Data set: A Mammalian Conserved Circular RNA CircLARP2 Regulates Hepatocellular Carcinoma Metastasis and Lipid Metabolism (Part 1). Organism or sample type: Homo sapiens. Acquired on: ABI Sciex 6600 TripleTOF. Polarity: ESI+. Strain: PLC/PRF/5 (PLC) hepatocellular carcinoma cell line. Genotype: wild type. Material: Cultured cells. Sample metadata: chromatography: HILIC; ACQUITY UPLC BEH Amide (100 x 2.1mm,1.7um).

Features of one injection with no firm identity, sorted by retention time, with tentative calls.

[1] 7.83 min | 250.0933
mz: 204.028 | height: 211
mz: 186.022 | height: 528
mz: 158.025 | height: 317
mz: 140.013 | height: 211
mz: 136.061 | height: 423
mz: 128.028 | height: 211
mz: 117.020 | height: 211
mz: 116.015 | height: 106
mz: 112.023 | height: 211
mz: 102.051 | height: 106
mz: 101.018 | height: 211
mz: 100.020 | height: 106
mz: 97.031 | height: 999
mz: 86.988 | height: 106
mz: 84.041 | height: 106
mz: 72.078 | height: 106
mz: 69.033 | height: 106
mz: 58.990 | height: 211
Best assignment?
Ion formula C10H12N5O3+; adduct and structure open. May be an in-source fragment. Some main peaks are unassigned, so the spectrum may be mixed.

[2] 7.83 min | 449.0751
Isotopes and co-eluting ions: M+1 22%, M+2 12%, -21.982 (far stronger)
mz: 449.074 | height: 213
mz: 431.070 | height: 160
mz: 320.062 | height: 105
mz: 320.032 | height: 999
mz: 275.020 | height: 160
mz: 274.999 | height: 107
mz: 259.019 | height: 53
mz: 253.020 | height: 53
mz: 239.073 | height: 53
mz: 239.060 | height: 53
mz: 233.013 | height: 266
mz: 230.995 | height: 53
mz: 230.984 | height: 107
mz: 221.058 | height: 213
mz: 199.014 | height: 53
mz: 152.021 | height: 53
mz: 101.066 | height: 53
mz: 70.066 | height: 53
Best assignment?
Losses from the precursor: C5H7NO3 to 320.032. Fragments with one fitting formula: 70.066 C4H8N+. No formula scored well. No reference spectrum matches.

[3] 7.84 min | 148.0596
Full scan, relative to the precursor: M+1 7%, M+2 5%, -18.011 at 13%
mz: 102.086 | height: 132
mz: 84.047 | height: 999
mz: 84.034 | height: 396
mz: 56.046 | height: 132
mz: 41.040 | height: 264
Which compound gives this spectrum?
Ion formula C5H10NO4+; adduct and structure open. Some main peaks are unassigned, so the spectrum may be mixed.
